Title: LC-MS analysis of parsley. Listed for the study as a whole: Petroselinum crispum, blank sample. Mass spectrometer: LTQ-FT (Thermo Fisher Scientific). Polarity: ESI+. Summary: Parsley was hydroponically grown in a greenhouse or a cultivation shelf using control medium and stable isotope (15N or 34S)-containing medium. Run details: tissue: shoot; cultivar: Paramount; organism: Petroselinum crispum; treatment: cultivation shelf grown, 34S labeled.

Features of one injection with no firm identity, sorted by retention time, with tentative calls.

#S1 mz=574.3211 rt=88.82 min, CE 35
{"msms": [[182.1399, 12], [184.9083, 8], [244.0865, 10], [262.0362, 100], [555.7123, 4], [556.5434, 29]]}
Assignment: Formula: undetermined. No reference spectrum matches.

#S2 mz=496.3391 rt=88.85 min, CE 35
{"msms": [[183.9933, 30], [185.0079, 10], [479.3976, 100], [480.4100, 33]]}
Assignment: Ion formula probably C24H51NO7P+. This scan alone may not settle the call. Some main peaks are unassigned, so the spectrum may be mixed.

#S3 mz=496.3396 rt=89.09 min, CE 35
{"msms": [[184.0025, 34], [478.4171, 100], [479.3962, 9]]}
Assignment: Ion formula probably C24H51NO7P+. Some main peaks are unassigned, so the spectrum may be mixed.

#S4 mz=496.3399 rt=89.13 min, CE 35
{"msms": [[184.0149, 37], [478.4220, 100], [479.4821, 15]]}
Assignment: Ion formula probably C24H51NO7P+. This scan alone may not settle the call. Some main peaks are unassigned, so the spectrum may be mixed.

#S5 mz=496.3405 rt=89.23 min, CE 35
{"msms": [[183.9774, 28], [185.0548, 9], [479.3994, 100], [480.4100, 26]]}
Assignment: Ion formula probably C24H51NO7P+. This scan alone may not settle the call. Some main peaks are unassigned, so the spectrum may be mixed.

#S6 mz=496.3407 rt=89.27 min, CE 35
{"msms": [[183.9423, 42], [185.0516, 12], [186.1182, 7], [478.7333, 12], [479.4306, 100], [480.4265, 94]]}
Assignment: Ion formula probably C24H51NO7P+. Some main peaks are unassigned, so the spectrum may be mixed.

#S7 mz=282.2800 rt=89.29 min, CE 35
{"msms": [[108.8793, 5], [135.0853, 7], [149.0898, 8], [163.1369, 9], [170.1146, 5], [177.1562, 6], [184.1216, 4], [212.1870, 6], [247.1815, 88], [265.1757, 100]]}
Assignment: Ion formula probably C18H36NO+. This scan alone may not settle the call. Some main peaks are unassigned, so the spectrum may be mixed.

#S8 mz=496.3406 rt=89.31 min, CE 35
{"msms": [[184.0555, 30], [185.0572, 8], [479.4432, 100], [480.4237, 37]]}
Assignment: Ion formula probably C24H51NO7P+. This scan alone may not settle the call. Some main peaks are unassigned, so the spectrum may be mixed.

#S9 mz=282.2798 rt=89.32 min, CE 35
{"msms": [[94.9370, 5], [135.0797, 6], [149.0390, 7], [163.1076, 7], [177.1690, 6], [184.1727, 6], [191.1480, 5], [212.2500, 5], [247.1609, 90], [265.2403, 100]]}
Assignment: Ion formula probably C18H36NO+. This scan alone may not settle the call.

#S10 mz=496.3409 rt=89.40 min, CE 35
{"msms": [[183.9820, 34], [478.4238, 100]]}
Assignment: Ion formula probably C24H51NO7P+. This scan alone may not settle the call. Some main peaks are unassigned, so the spectrum may be mixed.

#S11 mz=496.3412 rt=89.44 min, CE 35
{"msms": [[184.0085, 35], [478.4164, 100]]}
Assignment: Ion formula probably C24H51NO7P+. This scan alone may not settle the call. Some main peaks are unassigned, so the spectrum may be mixed.

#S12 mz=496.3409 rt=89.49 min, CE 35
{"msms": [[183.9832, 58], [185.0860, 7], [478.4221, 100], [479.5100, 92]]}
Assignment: Ion formula probably C24H51NO7P+. This scan alone may not settle the call. Some main peaks are unassigned, so the spectrum may be mixed.

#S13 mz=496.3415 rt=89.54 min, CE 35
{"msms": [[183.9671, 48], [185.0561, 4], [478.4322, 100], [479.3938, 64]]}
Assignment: Ion formula probably C24H51NO7P+. This scan alone may not settle the call. Some main peaks are unassigned, so the spectrum may be mixed.

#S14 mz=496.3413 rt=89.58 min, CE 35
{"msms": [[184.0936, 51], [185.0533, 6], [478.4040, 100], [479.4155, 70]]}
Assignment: Ion formula probably C24H51NO7P+. This scan alone may not settle the call. Some main peaks are unassigned, so the spectrum may be mixed.

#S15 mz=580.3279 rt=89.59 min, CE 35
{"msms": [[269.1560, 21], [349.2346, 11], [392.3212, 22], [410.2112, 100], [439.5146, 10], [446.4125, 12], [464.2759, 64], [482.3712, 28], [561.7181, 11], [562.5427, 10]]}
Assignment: Tentative formulas, best first: C29H51NNaO7S+ 0.09. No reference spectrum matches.

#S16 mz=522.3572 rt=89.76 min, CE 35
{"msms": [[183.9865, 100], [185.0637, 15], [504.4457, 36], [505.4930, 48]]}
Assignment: The ion is C26H53NO7P+. This scan alone may not settle the call.

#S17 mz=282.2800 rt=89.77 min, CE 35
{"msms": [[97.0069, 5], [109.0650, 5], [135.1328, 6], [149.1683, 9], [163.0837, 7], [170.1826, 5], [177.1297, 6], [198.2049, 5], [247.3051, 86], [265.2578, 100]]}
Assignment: Ion formula probably C18H36NO+. This scan alone may not settle the call. Some main peaks are unassigned, so the spectrum may be mixed.

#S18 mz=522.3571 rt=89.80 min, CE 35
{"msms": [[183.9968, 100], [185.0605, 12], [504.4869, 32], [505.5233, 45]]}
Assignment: The ion is C26H53NO7P+. This scan alone may not settle the call. Some main peaks are unassigned, so the spectrum may be mixed.

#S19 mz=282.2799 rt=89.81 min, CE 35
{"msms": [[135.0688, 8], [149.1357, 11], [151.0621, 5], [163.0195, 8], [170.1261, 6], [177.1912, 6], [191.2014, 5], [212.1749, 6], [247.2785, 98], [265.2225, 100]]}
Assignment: Ion formula probably C18H36NO+. This scan alone may not settle the call. Some main peaks are unassigned, so the spectrum may be mixed.

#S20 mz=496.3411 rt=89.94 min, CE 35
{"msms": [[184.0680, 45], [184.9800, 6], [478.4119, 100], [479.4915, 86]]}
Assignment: Ion formula probably C24H51NO7P+. This scan alone may not settle the call. Some main peaks are unassigned, so the spectrum may be mixed.

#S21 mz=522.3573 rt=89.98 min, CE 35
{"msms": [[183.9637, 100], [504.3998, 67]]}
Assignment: Ion formula probably C26H53NO7P+. Likely class: Glycerophospholipids. This scan alone may not settle the call. Confidence 0.77.
Peak assignments: m/z 183.9637 C2H3NO7P+

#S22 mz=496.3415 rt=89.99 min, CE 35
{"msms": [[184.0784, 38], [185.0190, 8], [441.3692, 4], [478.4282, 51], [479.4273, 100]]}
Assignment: Ion formula probably C24H51NO7P+. This scan alone may not settle the call. Some main peaks are unassigned, so the spectrum may be mixed.

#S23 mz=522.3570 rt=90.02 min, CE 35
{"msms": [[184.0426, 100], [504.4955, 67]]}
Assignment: Ion formula probably C26H53NO7P+. This scan alone may not settle the call.

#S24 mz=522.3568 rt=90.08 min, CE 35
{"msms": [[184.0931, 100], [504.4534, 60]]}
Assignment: Ion formula probably C26H53NO7P+. This scan alone may not settle the call.

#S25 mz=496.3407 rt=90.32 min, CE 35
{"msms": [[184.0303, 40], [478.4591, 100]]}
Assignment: Ion formula probably C24H51NO7P+. This scan alone may not settle the call. Some main peaks are unassigned, so the spectrum may be mixed.

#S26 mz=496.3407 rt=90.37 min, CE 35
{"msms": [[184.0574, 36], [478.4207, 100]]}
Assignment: Ion formula probably C24H51NO7P+. This scan alone may not settle the call. Some main peaks are unassigned, so the spectrum may be mixed.

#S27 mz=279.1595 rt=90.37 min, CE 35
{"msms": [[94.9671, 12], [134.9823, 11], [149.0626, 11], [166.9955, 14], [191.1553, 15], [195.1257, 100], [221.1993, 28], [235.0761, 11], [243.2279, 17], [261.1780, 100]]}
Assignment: Formula: undetermined. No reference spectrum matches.

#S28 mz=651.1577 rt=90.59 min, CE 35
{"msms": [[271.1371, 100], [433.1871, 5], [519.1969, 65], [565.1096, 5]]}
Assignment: Tentative formulas, best first: C24H38NaO15P2+ 0.52. The first would be C24H38O15P2 as [M+Na]+. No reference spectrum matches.

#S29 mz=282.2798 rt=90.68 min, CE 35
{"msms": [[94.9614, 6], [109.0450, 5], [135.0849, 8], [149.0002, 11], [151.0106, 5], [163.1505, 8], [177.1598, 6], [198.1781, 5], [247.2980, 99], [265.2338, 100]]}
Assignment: Ion formula probably C18H36NO+. This scan alone may not settle the call. Some main peaks are unassigned, so the spectrum may be mixed.

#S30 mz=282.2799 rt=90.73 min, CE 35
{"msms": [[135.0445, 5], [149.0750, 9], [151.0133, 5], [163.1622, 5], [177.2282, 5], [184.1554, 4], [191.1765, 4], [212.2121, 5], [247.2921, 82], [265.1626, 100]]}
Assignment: Ion formula probably C18H36NO+. This scan alone may not settle the call. Some main peaks are unassigned, so the spectrum may be mixed.

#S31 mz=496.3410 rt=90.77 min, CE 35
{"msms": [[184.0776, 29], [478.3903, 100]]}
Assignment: Ion formula probably C24H51NO7P+. This scan alone may not settle the call. Some main peaks are unassigned, so the spectrum may be mixed.

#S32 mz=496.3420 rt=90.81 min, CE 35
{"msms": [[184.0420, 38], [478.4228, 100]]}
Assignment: Ion formula probably C24H51NO7P+. This scan alone may not settle the call. Some main peaks are unassigned, so the spectrum may be mixed.

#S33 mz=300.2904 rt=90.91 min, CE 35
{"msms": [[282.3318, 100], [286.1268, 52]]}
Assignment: Ion formula probably C18H38NO2+. This scan alone may not settle the call. Some main peaks are unassigned, so the spectrum may be mixed.

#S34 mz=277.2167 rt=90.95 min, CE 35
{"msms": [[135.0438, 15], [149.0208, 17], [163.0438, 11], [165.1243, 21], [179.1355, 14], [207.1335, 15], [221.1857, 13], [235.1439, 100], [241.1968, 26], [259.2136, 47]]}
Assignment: Precursor loses 2 H2O to 241.1968. Formula: undetermined. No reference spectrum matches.
